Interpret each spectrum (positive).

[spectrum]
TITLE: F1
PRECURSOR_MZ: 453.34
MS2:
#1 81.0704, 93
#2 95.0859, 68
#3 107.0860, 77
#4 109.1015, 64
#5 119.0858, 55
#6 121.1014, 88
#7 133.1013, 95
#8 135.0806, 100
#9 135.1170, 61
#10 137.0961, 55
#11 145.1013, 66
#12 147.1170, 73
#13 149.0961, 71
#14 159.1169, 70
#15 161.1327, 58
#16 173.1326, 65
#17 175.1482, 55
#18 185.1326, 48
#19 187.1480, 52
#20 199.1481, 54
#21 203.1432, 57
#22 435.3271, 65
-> By mass alone: 149.0961 C10H13O+, 135.0806 C9H11O+, 119.0858 C9H11+, 109.1015 C8H13+, 107.0860 C8H11+, 95.0859 C7H11+, 81.0704 C6H9+. No confident formula. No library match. Retention time: 4.1 min.

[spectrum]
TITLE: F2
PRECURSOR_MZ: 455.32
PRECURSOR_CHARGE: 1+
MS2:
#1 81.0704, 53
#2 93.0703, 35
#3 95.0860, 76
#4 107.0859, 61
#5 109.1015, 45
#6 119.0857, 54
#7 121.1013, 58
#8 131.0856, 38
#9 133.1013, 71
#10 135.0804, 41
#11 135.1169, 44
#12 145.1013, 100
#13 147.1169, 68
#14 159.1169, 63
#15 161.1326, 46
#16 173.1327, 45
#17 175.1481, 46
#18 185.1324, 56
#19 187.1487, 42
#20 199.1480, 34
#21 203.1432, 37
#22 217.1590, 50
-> By mass alone: 119.0857 C9H11+, 109.1015 C8H13+, 107.0859 C8H11+, 95.0860 C7H11+, 93.0703 C7H9+, 81.0704 C6H9+. No confident formula. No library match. Retention time: 4.1 min.

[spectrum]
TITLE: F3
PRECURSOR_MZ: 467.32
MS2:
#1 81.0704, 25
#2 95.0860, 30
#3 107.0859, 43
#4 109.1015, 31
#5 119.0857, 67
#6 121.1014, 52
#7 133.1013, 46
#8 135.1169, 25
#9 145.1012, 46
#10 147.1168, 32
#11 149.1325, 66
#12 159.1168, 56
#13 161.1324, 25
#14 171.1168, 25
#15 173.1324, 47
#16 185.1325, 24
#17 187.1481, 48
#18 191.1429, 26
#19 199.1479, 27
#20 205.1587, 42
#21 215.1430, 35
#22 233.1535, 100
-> By mass alone: 171.1168 C13H15+, 119.0857 C9H11+, 109.1015 C8H13+, 107.0859 C8H11+, 95.0860 C7H11+, 81.0704 C6H9+. No confident formula. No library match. Retention time: 4.1 min.

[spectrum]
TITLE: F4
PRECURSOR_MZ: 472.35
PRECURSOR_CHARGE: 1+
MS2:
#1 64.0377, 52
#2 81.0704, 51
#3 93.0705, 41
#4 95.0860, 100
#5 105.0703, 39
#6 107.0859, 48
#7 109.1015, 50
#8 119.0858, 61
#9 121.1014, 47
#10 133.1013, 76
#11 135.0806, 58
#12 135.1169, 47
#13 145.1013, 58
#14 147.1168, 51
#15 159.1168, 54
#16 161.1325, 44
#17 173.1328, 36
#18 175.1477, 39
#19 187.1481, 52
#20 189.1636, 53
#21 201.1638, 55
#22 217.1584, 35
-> Tentative composition C30H47O4+. What was isolated is the M+1 isotope of that ion. Retention time: 4.2 min.

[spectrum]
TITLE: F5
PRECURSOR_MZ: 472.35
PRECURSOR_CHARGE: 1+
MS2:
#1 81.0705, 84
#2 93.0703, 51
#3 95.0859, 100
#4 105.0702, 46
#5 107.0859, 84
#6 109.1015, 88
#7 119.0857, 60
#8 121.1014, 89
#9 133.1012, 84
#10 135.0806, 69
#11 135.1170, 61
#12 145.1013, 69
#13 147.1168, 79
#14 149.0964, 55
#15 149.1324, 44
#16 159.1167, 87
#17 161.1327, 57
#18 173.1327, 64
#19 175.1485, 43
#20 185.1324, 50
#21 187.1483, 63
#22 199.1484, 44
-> Likely formula C30H46O4 ([M+H]+, ion C30H47O4+). What was isolated is the M+1 isotope of that ion. Retention time: 3.9 min.

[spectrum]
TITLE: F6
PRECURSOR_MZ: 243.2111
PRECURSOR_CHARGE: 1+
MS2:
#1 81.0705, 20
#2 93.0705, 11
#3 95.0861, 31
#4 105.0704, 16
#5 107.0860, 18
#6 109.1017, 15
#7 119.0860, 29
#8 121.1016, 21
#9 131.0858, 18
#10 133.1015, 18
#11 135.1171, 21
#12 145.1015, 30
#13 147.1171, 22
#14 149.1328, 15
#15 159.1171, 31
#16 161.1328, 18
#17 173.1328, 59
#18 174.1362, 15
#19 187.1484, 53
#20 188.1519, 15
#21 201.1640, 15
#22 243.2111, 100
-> By mass alone: 119.0860 C9H11+, 109.1017 C8H13+, 107.0860 C8H11+, 105.0704 C8H9+, 95.0861 C7H11+, 93.0705 C7H9+, 81.0705 C6H9+. No confident formula. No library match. Retention time: 4.1 min.

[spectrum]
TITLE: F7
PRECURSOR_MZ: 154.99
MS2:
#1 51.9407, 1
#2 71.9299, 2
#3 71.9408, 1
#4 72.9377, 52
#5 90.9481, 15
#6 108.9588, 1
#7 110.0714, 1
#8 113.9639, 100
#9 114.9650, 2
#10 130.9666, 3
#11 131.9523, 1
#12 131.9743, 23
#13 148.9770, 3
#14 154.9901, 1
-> Reads as inorganic or metal-containing ion. Retention time: 3.9 min.

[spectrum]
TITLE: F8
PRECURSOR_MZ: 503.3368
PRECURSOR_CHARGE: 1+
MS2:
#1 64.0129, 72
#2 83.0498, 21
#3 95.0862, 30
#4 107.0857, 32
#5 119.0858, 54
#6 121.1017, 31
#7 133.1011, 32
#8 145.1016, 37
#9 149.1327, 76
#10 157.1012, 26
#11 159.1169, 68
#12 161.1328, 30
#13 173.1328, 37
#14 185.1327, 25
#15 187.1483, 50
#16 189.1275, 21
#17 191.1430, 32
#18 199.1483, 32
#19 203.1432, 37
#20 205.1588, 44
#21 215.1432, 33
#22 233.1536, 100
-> By mass alone: 157.1012 C12H13+, 119.0858 C9H11+, 107.0857 C8H11+, 95.0862 C7H11+, 83.0498 C5H7O+. No confident formula. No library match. Retention time: 4.1 min.

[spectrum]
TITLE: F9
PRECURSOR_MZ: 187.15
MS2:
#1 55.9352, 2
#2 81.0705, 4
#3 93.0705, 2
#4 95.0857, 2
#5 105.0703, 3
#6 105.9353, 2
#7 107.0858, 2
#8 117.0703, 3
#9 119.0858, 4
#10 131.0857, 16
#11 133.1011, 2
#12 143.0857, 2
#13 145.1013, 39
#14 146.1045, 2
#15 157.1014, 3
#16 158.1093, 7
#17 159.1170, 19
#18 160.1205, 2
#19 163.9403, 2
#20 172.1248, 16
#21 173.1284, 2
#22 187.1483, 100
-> By mass alone: 157.1014 C12H13+, 143.0857 C11H11+, 119.0858 C9H11+, 117.0703 C9H9+, 105.0703 C8H9+, 81.0705 C6H9+. No confident formula. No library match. Retention time: 4.1 min.

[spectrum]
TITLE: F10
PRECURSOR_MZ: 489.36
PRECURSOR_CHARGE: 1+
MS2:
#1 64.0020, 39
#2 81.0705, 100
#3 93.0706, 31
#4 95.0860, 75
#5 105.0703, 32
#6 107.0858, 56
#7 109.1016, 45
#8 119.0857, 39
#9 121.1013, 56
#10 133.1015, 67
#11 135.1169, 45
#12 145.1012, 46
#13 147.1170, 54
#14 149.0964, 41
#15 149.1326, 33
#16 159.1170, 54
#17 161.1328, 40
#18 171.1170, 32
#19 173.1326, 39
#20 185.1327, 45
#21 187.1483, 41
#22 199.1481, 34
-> By mass alone: 171.1170 C13H15+, 149.0964 C10H13O+, 119.0857 C9H11+, 109.1016 C8H13+, 107.0858 C8H11+, 105.0703 C8H9+, 95.0860 C7H11+, 93.0706 C7H9+, 81.0705 C6H9+. No confident formula. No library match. Retention time: 4.1 min.

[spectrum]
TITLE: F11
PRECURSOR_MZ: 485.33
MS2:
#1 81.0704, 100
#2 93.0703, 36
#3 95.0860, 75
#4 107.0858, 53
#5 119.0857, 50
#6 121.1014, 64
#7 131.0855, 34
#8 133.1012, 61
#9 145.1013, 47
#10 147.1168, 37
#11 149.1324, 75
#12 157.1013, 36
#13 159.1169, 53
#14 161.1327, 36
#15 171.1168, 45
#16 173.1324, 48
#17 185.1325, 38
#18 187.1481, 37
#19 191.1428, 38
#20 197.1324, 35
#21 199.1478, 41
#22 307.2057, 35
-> By mass alone: 171.1168 C13H15+, 157.1013 C12H13+, 119.0857 C9H11+, 107.0858 C8H11+, 95.0860 C7H11+, 93.0703 C7H9+, 81.0704 C6H9+. No confident formula. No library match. Retention time: 4.1 min.

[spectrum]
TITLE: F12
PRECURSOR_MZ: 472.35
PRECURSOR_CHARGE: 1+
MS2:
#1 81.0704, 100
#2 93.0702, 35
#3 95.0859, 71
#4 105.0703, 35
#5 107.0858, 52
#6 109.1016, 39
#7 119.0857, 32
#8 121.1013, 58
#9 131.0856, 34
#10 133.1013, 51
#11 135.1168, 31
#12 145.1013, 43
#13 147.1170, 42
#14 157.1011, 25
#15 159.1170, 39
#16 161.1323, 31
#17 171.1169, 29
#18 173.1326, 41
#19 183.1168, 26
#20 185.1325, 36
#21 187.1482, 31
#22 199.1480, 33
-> Tentative composition C30H47O4+. What was isolated is the M+1 isotope of that ion. Retention time: 4.1 min.

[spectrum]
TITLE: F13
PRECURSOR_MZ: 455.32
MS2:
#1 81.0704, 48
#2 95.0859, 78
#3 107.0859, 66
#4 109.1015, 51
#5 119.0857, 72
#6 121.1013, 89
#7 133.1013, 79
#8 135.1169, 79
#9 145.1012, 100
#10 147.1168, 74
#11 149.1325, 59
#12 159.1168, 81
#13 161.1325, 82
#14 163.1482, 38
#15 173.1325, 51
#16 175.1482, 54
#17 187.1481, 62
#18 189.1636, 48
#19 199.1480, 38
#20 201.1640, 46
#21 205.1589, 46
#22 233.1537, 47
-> By mass alone: 119.0857 C9H11+, 109.1015 C8H13+, 107.0859 C8H11+, 95.0859 C7H11+, 81.0704 C6H9+. No confident formula. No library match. Retention time: 4.0 min.

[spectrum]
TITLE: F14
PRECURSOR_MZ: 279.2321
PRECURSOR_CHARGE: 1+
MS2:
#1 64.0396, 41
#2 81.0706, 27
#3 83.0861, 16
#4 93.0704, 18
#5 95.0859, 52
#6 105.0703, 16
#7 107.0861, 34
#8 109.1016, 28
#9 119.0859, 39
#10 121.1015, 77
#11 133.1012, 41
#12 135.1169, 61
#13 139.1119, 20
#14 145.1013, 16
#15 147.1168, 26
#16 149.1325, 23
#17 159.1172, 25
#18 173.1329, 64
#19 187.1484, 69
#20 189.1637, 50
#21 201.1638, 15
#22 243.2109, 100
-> By mass alone: 139.1119 C9H15O+, 119.0859 C9H11+, 109.1016 C8H13+, 107.0861 C8H11+, 105.0703 C8H9+, 95.0859 C7H11+, 93.0704 C7H9+, 83.0861 C6H11+, 81.0706 C6H9+. No confident formula. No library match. Retention time: 4.1 min.

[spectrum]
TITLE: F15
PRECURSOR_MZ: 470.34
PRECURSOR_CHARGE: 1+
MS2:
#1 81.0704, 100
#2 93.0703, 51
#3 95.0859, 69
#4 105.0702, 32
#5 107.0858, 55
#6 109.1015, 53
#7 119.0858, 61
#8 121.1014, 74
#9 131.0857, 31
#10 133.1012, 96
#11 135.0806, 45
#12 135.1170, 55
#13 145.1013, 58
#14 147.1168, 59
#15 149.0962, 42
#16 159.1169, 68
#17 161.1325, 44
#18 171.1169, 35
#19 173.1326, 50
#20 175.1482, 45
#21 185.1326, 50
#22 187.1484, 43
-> By mass alone: 171.1169 C13H15+, 149.0962 C10H13O+, 135.0806 C9H11O+, 119.0858 C9H11+, 109.1015 C8H13+, 107.0858 C8H11+, 105.0702 C8H9+, 95.0859 C7H11+, 93.0703 C7H9+, 81.0704 C6H9+. No confident formula. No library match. Retention time: 4.0 min.

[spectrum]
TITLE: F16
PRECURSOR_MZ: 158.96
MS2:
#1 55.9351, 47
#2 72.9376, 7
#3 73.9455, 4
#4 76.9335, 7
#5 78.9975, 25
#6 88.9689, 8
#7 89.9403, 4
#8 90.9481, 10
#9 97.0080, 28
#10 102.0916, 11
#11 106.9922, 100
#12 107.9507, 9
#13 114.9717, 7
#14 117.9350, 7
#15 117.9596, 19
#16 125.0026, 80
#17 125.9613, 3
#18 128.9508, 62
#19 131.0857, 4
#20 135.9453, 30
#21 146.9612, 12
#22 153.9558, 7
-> Reads as calcium adduct ion (CaC4H2NO2Na+). Retention time: 4.0 min.

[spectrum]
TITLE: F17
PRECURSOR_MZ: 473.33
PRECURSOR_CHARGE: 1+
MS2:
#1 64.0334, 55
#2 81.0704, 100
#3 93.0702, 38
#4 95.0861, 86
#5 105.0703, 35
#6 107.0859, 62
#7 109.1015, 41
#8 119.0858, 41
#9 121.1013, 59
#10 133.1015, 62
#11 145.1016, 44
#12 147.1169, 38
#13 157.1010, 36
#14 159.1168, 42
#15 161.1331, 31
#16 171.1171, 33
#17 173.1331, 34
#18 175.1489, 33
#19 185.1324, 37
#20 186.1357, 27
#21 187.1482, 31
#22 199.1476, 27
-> By mass alone: 171.1171 C13H15+, 157.1010 C12H13+, 119.0858 C9H11+, 109.1015 C8H13+, 107.0859 C8H11+, 105.0703 C8H9+, 95.0861 C7H11+, 93.0702 C7H9+, 81.0704 C6H9+. No confident formula. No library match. Retention time: 4.1 min.

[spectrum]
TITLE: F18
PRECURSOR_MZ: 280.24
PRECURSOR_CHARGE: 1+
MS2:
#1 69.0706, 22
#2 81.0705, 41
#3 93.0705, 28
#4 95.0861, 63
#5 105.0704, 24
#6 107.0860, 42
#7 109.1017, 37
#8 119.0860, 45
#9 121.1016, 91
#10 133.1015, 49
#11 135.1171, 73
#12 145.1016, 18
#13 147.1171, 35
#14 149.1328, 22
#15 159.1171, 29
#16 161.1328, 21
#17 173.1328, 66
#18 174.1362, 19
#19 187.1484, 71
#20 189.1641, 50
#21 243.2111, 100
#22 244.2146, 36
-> By mass alone: 119.0860 C9H11+, 109.1017 C8H13+, 107.0860 C8H11+, 105.0704 C8H9+, 95.0861 C7H11+, 93.0705 C7H9+, 81.0705 C6H9+, 69.0706 C5H9+. No confident formula. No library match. Retention time: 4.1 min.

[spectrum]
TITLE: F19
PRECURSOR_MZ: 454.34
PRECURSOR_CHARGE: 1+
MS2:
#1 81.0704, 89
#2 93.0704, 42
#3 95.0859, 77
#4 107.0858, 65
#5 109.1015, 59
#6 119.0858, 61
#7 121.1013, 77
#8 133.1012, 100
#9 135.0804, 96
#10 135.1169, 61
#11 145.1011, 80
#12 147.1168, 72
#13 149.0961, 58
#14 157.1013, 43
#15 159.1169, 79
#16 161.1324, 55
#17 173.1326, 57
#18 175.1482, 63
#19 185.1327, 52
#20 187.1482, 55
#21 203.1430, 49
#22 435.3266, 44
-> Ion formula C30H45O3+; adduct and structure open. What was isolated is the M+1 isotope of that ion. Retention time: 4.1 min.

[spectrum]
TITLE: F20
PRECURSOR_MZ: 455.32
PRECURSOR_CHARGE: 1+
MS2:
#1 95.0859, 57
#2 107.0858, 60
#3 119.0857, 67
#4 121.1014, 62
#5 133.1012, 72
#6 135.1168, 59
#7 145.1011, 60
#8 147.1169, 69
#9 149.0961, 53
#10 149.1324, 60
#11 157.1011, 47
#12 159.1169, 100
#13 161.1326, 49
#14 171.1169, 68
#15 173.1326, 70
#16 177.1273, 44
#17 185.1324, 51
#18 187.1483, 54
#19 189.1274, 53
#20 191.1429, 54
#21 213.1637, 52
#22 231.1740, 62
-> By mass alone: 171.1169 C13H15+, 157.1011 C12H13+, 149.0961 C10H13O+, 119.0857 C9H11+, 107.0858 C8H11+, 95.0859 C7H11+. No confident formula. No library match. Retention time: 4.0 min.

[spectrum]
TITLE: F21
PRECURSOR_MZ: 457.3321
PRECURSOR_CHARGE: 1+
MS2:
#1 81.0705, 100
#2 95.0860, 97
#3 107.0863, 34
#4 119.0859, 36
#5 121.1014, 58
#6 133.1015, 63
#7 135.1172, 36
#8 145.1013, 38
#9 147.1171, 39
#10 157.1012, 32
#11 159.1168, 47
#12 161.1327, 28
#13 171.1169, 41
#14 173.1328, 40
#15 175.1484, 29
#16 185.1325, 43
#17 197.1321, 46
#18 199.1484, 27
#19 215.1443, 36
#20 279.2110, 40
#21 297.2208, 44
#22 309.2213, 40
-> By mass alone: 171.1169 C13H15+, 157.1012 C12H13+, 119.0859 C9H11+, 107.0863 C8H11+, 95.0860 C7H11+, 81.0705 C6H9+. No confident formula. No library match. Retention time: 4.1 min.

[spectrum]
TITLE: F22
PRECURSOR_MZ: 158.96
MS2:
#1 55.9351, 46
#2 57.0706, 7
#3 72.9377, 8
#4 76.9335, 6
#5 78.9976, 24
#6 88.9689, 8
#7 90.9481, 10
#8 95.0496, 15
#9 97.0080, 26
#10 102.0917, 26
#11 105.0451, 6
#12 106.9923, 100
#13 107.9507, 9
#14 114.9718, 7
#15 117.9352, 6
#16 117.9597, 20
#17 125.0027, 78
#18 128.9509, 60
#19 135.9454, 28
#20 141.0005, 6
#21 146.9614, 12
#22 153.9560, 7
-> Reads as calcium adduct ion (CaC4H2NO2Na+). Retention time: 3.9 min.

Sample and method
Organism or sample type: Euphorbiaceae
MS platform: Q-Exactive Plus
Preparation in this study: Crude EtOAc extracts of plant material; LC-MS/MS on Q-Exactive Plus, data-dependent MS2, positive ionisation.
Material: plant crude extract
Extract: ethyl acetate
Setting: New Caledonia
Method: Q-Exactive Plus, ddMS2, positive mode
Data set: New Caledonian Euphorbiaceae part2
Repository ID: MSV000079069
